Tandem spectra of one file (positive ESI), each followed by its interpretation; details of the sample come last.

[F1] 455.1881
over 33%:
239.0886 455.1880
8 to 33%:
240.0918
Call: Tentative composition C20H32NaO10+. Another ion of the same compound would help confirm this. Estimated probability 0.73. It comes off at 2.6 min.

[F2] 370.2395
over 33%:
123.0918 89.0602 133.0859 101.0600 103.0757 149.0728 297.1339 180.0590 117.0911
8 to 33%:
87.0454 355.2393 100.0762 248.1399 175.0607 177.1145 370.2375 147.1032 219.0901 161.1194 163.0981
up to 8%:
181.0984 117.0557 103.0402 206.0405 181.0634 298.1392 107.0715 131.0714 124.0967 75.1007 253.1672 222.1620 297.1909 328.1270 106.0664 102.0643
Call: Tentative composition C16H36NO8+. A better scan would help confirm this. Estimated probability 0.85. It comes off at 2.6 min.
Annotated peaks: m/z 87.0454 C4H7O2+ | m/z 89.0602 C4H9O2+ | m/z 101.0600 C5H9O2+ | m/z 103.0402 C4H7O3+ | m/z 103.0757 C5H11O2+ | m/z 107.0715 C4H11O3+ | m/z 117.0557 C5H9O3+ | m/z 117.0911 C6H13O2+ | m/z 131.0714 C6H11O3+ | m/z 147.1032 C7H15O3+ | m/z 161.1194 C8H17O3+ | m/z 163.0981 C7H15O4+ | m/z 175.0607 C7H11O5+ (loss of C9H25NO3)

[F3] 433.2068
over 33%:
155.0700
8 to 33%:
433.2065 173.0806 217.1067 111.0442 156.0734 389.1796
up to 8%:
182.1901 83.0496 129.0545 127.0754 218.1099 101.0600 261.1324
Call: Tentatively 1,4,7,14,17,20-hexaoxacyclohexacosane-8,13,21,26-tetrone, O=C1CCCCC(=O)OCCOCCOC(=O)CCCCC(=O)OCCOCCO1 (C20H32O10, [M+H]+). Likely class: Carboxylic acids and derivatives. Estimated probability 0.67. It comes off at 2.5 min.
Chance of each structure for C20H32O10 [M+H]+: 1,4,7,14,17,20-hexaoxacyclohexacosane-8,13,21,26-tetrone, O=C1CCCCC(=O)OCCOCCOC(=O)CCCCC(=O)OCCOCCO1: 0.67 | none of these: 0.33
Annotated peaks: m/z 83.0496 C5H7O+ | m/z 111.0442 C6H7O2+ | m/z 127.0754 C7H11O2+ | m/z 129.0545 C6H9O3+ | m/z 217.1067 C10H17O5+ | m/z 389.1796 C18H29O9+ (loss of C2H4O) | m/z 433.2065 C20H33O10+ precursor

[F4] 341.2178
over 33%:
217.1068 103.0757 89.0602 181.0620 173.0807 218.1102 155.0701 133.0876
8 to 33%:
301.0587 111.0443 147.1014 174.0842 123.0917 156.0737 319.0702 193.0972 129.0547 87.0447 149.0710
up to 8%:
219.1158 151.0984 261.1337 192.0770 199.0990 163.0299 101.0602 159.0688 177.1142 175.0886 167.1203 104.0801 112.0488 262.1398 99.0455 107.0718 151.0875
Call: Tentative composition C15H33O8+. Estimated probability 0.86. It comes off at 2.4 min.
Annotated peaks: m/z 87.0447 C4H7O2+ | m/z 89.0602 C4H9O2+ | m/z 101.0602 C5H9O2+ | m/z 103.0757 C5H11O2+ | m/z 111.0443 C6H7O2+ | m/z 129.0547 C6H9O3+ | m/z 147.1014 C7H15O3+ (loss of C8H18O5) | m/z 151.0984 C6H15O4+ (loss of C9H18O4) | m/z 177.1142 C8H17O4+ (loss of C7H16O4) | m/z 261.1337 C12H21O6+ (loss of C3H12O2)

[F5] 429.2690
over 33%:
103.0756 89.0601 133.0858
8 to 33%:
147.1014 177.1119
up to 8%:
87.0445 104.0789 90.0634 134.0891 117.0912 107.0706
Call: [M+H]+ of C19H40O10, probably nonaethylene glycol monomethyl ether, COCCOCCOCCOCCOCCOCCOCCOCCOCCO. Likely class: Organooxygen compounds. Estimated probability 0.76. It comes off at 2.5 min.
Chance of each structure for C19H40O10 [M+H]+: nonaethylene glycol monomethyl ether, COCCOCCOCCOCCOCCOCCOCCOCCOCCO: 0.76 | none of these: 0.24
Annotated peaks: m/z 87.0445 C4H7O2+ | m/z 89.0601 C4H9O2+ | m/z 103.0756 C5H11O2+ (piece *CCOCCOC) | m/z 147.1014 C7H15O3+ (piece *CCOCCOCCOC) | m/z 177.1119 C8H17O4+

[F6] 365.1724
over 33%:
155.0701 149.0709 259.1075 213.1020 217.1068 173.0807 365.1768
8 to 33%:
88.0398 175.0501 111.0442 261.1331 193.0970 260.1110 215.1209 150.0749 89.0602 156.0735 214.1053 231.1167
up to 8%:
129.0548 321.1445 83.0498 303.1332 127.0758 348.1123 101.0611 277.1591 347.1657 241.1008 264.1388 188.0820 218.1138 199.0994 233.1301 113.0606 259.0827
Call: Ion C18H25N2O6+, likely [M+H]+ of C18H24N2O6; structure open. Estimated probability 0.86. It comes off at 2.6 min.
Annotated peaks: m/z 83.0498 C5H7O+ | m/z 88.0398 C3H6NO2+ | m/z 89.0602 C4H9O2+ | m/z 101.0611 C5H9O2+ | m/z 111.0442 C6H7O2+ | m/z 127.0758 C7H11O2+ | m/z 129.0548 C6H9O3+ | m/z 149.0709 C8H9N2O+ | m/z 175.0501 C9H7N2O2+ (loss of C9H18O4) | m/z 193.0970 C10H13N2O2+ (loss of C8H12O4) | m/z 213.1020 C13H13N2O+ (loss of C5H12O5) | m/z 215.1209 C13H15N2O+ (loss of C5H10O5) | m/z 217.1068 C10H17O5+ (loss of C8H8N2O) | m/z 259.1075 C14H15N2O3+ (loss of C4H10O3) | m/z 261.1331 C12H21O6+ (loss of C6H4N2) | m/z 303.1332 C16H19N2O4+ (loss of C2H6O2) | m/z 321.1445 C16H21N2O5+ (loss of C2H4O)

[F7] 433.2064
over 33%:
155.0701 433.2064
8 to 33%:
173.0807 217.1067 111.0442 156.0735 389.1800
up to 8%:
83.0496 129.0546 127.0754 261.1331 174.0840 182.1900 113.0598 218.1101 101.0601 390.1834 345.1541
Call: Tentatively 1,4,7,14,17,20-hexaoxacyclohexacosane-8,13,21,26-tetrone, O=C1CCCCC(=O)OCCOCCOC(=O)CCCCC(=O)OCCOCCO1 (C20H32O10, [M+H]+). Likely class: Carboxylic acids and derivatives. Estimated probability 0.67. It comes off at 2.6 min.
Chance of each structure for C20H32O10 [M+H]+: 1,4,7,14,17,20-hexaoxacyclohexacosane-8,13,21,26-tetrone, O=C1CCCCC(=O)OCCOCCOC(=O)CCCCC(=O)OCCOCCO1: 0.67 | none of these: 0.33
Annotated peaks: m/z 83.0496 C5H7O+ | m/z 111.0442 C6H7O2+ | m/z 127.0754 C7H11O2+ | m/z 129.0546 C6H9O3+ | m/z 217.1067 C10H17O5+ | m/z 389.1800 C18H29O9+ (loss of C2H4O) | m/z 433.2064 C20H33O10+ precursor

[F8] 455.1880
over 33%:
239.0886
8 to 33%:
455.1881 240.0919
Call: Tentative composition C20H32NaO10+. Another ion of the same compound would help confirm this. Estimated probability 0.84. It comes off at 2.5 min.

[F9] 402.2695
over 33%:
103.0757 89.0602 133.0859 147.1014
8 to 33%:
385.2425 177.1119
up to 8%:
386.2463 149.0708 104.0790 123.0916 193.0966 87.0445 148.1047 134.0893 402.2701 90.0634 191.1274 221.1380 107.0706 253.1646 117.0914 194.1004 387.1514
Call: [M+NH4]+ of C17H36O9, probably COCCOCCOCCOCCOCCOCCOCCOCCO. Estimated probability 0.77. It comes off at 2.6 min.
Chance of each structure for C17H36O9 [M+NH4]+: COCCOCCOCCOCCOCCOCCOCCOCCO: 0.77 | none of these: 0.23
Annotated peaks: m/z 87.0445 C4H7O2+ | m/z 89.0602 C4H9O2+ | m/z 103.0757 C5H11O2+ (piece *CCOCCOC) | m/z 147.1014 C7H15O3+ (piece *CCOCCOCCOC) | m/z 177.1119 C8H17O4+ | m/z 385.2425 C17H37O9+ (loss of NH3) | m/z 402.2701 C17H40NO9+ precursor

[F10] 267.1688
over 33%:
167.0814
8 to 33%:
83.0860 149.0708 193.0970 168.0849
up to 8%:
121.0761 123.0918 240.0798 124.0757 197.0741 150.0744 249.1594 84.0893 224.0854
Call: Tentative composition C14H23N2O3+. Estimated probability 0.86. It comes off at 2.4 min.
Annotated peaks: m/z 83.0860 C6H11+ (loss of C8H12N2O3) | m/z 121.0761 C7H9N2+ (loss of C7H14O3) | m/z 123.0918 C7H11N2+ (loss of C7H12O3) | m/z 149.0708 C8H9N2O+ (loss of C6H14O2) | m/z 167.0814 C8H11N2O2+ (loss of C6H12O) | m/z 193.0970 C10H13N2O2+ (loss of C4H10O)

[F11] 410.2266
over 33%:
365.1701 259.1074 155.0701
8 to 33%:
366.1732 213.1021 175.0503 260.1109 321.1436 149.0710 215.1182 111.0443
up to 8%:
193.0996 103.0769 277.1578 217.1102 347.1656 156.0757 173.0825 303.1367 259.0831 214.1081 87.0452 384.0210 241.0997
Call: Tentative composition C20H32N3O6+. Estimated probability 0.53. It comes off at 2.6 min.
Annotated peaks: m/z 103.0769 C5H11O2+ | m/z 111.0443 C6H7O2+ | m/z 149.0710 C8H9N2O+ | m/z 175.0503 C9H7N2O2+ | m/z 213.1021 C13H13N2O+ (loss of C7H19NO5) | m/z 215.1182 C13H15N2O+ (loss of C7H17NO5) | m/z 321.1436 C16H21N2O5+ (loss of C4H11NO) | m/z 365.1701 C18H25N2O6+ (loss of C2H7N)

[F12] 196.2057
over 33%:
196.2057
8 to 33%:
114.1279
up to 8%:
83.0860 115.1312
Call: [M+H]+ of C13H25N, probably N,N-Dicyclohexylmethylamine, CN(C1CCCCC1)C1CCCCC1. Likely class: Organonitrogen compounds. Estimated probability 0.88. It comes off at 2.6 min.
Chance of each structure for C13H25N [M+H]+: N,N-Dicyclohexylmethylamine, CN(C1CCCCC1)C1CCCCC1: 0.88 | N-hept-6-enylcyclohexanamine, C=CCCCCCNC1CCCCC1: 0.05 | none of these: 0.07
Annotated peaks: m/z 83.0860 C6H11+ (piece *C1CCCCC1) | m/z 114.1279 C7H16N+ (piece *N(C)C1CCCCC1) | m/z 196.2057 C13H26N+ precursor

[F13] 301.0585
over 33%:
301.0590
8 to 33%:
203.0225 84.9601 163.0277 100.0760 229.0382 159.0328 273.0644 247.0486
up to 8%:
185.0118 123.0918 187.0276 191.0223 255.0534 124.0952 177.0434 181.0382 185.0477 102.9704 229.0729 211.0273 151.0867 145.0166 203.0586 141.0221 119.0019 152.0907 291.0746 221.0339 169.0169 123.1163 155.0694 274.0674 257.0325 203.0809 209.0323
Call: Reads as metal adduct ion. Estimated probability 0.79. It comes off at 2.4 min.

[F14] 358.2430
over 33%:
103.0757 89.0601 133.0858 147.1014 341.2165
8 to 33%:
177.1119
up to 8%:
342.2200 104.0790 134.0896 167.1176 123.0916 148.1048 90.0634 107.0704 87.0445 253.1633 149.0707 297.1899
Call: [M+NH4]+ of C15H32O8, probably COCCOCCOCCOCCOCCOCCOCCO. Likely class: Organooxygen compounds. Estimated probability 0.76. It comes off at 2.3 min.
Chance of each structure for C15H32O8 [M+NH4]+: COCCOCCOCCOCCOCCOCCOCCO: 0.76 | none of these: 0.24
Annotated peaks: m/z 89.0601 C4H9O2+ | m/z 103.0757 C5H11O2+ (piece *CCOCCOC) | m/z 147.1014 C7H15O3+ (piece *CCOCCOCCOC) | m/z 177.1119 C8H17O4+ (loss of C7H19NO4) | m/z 341.2165 C15H33O8+ (loss of NH3)

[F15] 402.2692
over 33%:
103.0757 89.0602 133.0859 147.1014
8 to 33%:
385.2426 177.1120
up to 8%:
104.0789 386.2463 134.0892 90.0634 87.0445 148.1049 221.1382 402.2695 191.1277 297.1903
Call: [M+NH4]+ of C17H36O9, probably COCCOCCOCCOCCOCCOCCOCCOCCO. Likely class: Organooxygen compounds. Estimated probability 0.77. It comes off at 2.4 min.
Chance of each structure for C17H36O9 [M+NH4]+: COCCOCCOCCOCCOCCOCCOCCOCCO: 0.77 | none of these: 0.23
Annotated peaks: m/z 89.0602 C4H9O2+ | m/z 103.0757 C5H11O2+ (piece *CCOCCOC) | m/z 147.1014 C7H15O3+ (piece *CCOCCOCCOC) | m/z 177.1120 C8H17O4+ | m/z 385.2426 C17H37O9+ (loss of NH3) | m/z 402.2695 C17H40NO9+ precursor

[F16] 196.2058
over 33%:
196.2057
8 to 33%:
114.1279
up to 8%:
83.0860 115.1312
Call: [M+H]+ of C13H25N, probably N,N-Dicyclohexylmethylamine, CN(C1CCCCC1)C1CCCCC1. Likely class: Organonitrogen compounds. Estimated probability 0.88. It comes off at 2.5 min.
Chance of each structure for C13H25N [M+H]+: N,N-Dicyclohexylmethylamine, CN(C1CCCCC1)C1CCCCC1: 0.88 | N-hept-6-enylcyclohexanamine, C=CCCCCCNC1CCCCC1: 0.05 | none of these: 0.07
Annotated peaks: m/z 83.0860 C6H11+ (piece *C1CCCCC1) | m/z 114.1279 C7H16N+ (piece *N(C)C1CCCCC1) | m/z 196.2057 C13H26N+ precursor

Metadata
Organism: Homo sapiens
Acquired on: Q Exactive
Preparation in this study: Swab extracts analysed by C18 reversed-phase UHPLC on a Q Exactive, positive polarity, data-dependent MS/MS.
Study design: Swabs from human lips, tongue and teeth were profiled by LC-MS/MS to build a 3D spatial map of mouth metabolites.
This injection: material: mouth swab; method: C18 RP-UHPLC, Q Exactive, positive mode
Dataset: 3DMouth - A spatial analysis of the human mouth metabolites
Keywords: Human, Swab, Mouth, Teeth
